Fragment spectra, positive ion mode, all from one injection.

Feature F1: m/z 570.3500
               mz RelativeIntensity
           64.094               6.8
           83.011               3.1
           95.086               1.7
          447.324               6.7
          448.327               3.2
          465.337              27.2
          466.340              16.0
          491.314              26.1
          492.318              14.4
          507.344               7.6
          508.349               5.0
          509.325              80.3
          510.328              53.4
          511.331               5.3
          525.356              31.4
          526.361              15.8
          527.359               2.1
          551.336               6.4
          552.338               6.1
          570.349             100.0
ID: Tentative composition C32H50NaO7+. The selected precursor is its M+1 isotope peak. Confidence 0.86. It comes off at 387 s.

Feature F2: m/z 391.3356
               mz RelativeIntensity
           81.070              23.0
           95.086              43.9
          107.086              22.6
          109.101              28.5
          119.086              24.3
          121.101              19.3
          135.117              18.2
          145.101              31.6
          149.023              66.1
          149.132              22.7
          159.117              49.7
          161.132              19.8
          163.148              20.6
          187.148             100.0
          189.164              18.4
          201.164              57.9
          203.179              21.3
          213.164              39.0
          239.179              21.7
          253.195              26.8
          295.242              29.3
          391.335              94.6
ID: Small ions: 163.148 C12H19+, 161.132 C12H17+, 159.117 C12H15+, 149.132 C11H17+, 145.101 C11H13+, 119.086 C9H11+, 109.101 C8H13+, 107.086 C8H11+, 95.086 C7H11+, 81.070 C6H9+. It comes off at 404 s.

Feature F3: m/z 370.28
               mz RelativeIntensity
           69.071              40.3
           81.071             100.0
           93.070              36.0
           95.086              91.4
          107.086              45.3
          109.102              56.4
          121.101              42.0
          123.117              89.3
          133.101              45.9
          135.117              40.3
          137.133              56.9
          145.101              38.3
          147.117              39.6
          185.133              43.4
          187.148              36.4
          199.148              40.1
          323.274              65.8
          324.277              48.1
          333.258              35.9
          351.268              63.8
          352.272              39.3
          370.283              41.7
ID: Small ions: 147.117 C11H15+, 145.101 C11H13+, 137.133 C10H17+, 133.101 C10H13+, 123.117 C9H15+, 109.102 C8H13+, 107.086 C8H11+, 95.086 C7H11+, 93.070 C7H9+, 81.071 C6H9+, 69.071 C5H9+. It comes off at 412 s.

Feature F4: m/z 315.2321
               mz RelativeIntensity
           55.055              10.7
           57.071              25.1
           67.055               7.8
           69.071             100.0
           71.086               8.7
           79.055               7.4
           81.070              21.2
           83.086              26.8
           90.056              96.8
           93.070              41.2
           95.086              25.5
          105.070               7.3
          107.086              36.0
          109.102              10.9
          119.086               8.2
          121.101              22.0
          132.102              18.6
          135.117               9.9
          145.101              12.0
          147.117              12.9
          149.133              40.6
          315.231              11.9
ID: Small ions: 149.133 C11H17+, 147.117 C11H15+, 145.101 C11H13+, 119.086 C9H11+, 109.102 C8H13+, 107.086 C8H11+, 105.070 C8H9+, 95.086 C7H11+, 93.070 C7H9+, 90.056 C3H8NO2+, 83.086 C6H11+, 81.070 C6H9+, 79.055 C6H7+, 71.086 C5H11+, 69.071 C5H9+, 67.055 C5H7+, 57.071 C4H9+. It comes off at 415 s.

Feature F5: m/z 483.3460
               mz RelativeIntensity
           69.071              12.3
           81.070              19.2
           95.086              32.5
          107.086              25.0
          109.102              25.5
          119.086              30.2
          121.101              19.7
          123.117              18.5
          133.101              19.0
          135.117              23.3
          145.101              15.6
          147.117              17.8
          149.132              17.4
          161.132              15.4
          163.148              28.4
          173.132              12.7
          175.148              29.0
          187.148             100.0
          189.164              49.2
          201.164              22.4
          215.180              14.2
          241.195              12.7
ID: Small ions: 161.132 C12H17+, 149.132 C11H17+, 147.117 C11H15+, 145.101 C11H13+, 133.101 C10H13+, 123.117 C9H15+, 119.086 C9H11+, 109.102 C8H13+, 107.086 C8H11+, 95.086 C7H11+, 81.070 C6H9+, 69.071 C5H9+. It comes off at 388 s.

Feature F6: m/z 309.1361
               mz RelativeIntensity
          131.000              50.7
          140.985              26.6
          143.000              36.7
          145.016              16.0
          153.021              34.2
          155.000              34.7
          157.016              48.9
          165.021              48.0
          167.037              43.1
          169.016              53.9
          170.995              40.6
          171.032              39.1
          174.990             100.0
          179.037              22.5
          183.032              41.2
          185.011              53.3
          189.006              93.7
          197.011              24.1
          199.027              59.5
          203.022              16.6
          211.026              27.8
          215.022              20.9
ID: Reads as nickel adduct ion (NiC16H27O2+). Confidence 0.67. It comes off at 402 s.

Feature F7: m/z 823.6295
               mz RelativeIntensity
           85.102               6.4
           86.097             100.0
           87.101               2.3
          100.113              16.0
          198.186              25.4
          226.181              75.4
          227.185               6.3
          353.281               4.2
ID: Small ions: 100.113 C6H14N+, 85.102 C6H13+. It comes off at 409 s.

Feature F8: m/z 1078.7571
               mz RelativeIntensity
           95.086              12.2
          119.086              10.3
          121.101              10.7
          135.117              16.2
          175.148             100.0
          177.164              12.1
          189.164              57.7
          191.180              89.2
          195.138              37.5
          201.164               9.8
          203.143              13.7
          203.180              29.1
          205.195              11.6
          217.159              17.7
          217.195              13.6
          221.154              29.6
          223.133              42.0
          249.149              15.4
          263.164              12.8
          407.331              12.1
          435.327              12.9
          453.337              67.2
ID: Small ions: 119.086 C9H11+, 95.086 C7H11+. It comes off at 417 s.

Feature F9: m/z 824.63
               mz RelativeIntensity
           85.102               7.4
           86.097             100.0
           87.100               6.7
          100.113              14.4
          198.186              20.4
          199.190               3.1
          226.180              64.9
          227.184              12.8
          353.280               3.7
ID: Small ions: 100.113 C6H14N+, 86.097 C5H12N+, 85.102 C6H13+. Commonly read as 86.097 (leucine or isoleucine immonium), though other structures fit. It comes off at 406 s.

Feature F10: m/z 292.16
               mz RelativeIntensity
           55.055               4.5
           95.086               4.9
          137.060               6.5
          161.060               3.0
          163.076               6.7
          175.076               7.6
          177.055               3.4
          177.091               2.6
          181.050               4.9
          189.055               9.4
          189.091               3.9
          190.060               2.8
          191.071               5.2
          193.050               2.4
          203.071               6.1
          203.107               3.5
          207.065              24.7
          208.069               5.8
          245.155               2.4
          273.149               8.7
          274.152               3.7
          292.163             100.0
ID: Small ions: 95.086 C7H11+. It comes off at 414 s.

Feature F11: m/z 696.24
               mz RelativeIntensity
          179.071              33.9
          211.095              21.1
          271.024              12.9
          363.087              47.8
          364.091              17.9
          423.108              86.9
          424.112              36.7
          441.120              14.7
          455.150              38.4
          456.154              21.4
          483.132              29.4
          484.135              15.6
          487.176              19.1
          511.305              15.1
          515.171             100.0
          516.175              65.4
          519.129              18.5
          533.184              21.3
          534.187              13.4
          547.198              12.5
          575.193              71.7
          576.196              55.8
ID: Tentative composition C36H39O14+. The selected precursor is its M+1 isotope peak. Confidence 0.77. It comes off at 410 s.

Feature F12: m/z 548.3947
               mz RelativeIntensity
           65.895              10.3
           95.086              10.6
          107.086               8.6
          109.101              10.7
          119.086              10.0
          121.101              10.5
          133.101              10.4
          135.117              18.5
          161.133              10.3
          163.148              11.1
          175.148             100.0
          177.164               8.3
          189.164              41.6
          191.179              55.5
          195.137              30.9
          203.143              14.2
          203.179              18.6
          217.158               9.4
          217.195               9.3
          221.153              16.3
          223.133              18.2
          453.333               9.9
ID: Small ions: 163.148 C12H19+, 161.133 C12H17+, 133.101 C10H13+, 119.086 C9H11+, 109.101 C8H13+, 107.086 C8H11+, 95.086 C7H11+. It comes off at 416 s.

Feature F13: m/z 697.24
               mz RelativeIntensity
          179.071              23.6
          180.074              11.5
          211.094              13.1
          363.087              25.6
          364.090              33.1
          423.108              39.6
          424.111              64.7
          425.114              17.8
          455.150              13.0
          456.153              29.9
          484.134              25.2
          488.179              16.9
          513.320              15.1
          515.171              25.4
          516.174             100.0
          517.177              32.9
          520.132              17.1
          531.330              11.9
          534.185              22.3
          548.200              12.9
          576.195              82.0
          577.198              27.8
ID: Tentative composition C36H39O14+. The selected precursor is its M+2 isotope peak. It comes off at 411 s.

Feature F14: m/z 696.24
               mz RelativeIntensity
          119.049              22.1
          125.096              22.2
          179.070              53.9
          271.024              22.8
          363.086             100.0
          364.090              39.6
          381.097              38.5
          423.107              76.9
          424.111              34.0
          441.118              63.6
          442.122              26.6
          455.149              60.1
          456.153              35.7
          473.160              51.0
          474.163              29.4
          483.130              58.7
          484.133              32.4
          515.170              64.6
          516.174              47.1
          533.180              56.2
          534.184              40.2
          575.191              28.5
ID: Tentative composition C36H39O14+. The selected precursor is its M+1 isotope peak. Confidence 0.60. It comes off at 386 s.

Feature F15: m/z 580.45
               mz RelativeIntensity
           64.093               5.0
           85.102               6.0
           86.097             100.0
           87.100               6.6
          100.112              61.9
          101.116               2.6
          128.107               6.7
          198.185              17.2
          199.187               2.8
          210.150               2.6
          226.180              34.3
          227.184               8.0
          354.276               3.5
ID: Small ions: 128.107 C7H14NO+, 100.112 C6H14N+, 86.097 C5H12N+, 85.102 C6H13+. Commonly read as 86.097 (leucine or isoleucine immonium), though other structures fit. It comes off at 406 s.

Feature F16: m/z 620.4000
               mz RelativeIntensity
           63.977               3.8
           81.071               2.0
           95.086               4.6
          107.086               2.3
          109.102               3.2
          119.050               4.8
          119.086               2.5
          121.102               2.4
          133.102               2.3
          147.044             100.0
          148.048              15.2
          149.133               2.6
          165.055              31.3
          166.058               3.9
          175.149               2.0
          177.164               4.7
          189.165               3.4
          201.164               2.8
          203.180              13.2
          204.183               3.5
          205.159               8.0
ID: Tentative composition C39H55O6+. The selected precursor is its M+1 isotope peak. Confidence 0.53. It comes off at 410 s.

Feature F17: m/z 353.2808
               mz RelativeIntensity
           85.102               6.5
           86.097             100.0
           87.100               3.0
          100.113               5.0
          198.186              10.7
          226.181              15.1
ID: Small ions: 100.113 C6H14N+, 86.097 C5H12N+, 85.102 C6H13+. Commonly read as 86.097 (leucine or isoleucine immonium), though other structures fit. It comes off at 407 s.

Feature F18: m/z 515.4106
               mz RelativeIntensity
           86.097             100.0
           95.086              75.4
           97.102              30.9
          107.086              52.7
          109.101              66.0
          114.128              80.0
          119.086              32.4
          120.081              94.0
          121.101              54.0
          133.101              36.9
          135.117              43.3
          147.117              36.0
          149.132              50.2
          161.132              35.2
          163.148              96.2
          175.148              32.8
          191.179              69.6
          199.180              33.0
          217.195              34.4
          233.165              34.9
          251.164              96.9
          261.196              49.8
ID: Small ions: 163.148 C12H19+, 161.132 C12H17+, 149.132 C11H17+, 147.117 C11H15+, 133.101 C10H13+, 120.081 C8H10N+, 119.086 C9H11+, 114.128 C7H16N+, 109.101 C8H13+, 107.086 C8H11+, 97.102 C7H13+, 95.086 C7H11+, 86.097 C5H12N+. Commonly read as 120.081 (phenylalanine immonium), 86.097 (leucine or isoleucine immonium), though other structures fit. It comes off at 385 s.

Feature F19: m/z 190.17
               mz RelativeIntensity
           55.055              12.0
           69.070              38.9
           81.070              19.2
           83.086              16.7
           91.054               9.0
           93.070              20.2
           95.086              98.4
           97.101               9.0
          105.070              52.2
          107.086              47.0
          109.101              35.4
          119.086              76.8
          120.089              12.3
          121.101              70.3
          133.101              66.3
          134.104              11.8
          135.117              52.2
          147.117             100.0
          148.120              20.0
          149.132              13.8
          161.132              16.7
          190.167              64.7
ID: Small ions: 161.132 C12H17+, 149.132 C11H17+, 147.117 C11H15+, 133.101 C10H13+, 119.086 C9H11+. It comes off at 404 s.

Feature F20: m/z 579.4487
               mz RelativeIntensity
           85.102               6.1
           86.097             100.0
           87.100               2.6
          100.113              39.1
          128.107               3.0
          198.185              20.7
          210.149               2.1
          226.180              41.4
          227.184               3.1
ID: Small ions: 100.113 C6H14N+, 86.097 C5H12N+, 85.102 C6H13+. Commonly read as 86.097 (leucine or isoleucine immonium), though other structures fit. It comes off at 405 s.

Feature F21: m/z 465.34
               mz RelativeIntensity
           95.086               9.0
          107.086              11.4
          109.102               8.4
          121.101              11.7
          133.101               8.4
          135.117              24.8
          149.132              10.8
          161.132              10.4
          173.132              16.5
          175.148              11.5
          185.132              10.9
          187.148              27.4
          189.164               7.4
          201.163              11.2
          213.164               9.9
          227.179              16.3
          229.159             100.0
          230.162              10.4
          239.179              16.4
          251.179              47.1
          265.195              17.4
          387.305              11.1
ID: Small ions: 173.132 C13H17+, 161.132 C12H17+, 149.132 C11H17+, 133.101 C10H13+, 109.102 C8H13+, 107.086 C8H11+, 95.086 C7H11+. It comes off at 388 s.

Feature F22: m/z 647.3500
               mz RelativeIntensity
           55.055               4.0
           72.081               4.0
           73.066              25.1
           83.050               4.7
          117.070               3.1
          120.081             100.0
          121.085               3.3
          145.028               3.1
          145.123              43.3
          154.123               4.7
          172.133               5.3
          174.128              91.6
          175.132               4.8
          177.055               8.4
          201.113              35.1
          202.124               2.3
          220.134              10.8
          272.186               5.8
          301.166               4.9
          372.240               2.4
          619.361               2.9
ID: Small ions: 174.128 C12H16N+, 172.133 C9H18NO2+, 145.123 C8H17O2+, 120.081 C8H10N+, 73.066 C4H9O+. Commonly read as 120.081 (phenylalanine immonium), though other structures fit. It comes off at 413 s.

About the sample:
Sample origin: Euphorbiaceae
MS platform: Q-Exactive Plus
Preparation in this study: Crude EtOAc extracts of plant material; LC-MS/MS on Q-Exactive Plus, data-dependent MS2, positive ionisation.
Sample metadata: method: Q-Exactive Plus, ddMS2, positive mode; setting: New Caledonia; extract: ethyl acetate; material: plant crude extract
Dataset: New Caledonian Euphorbiaceae part2
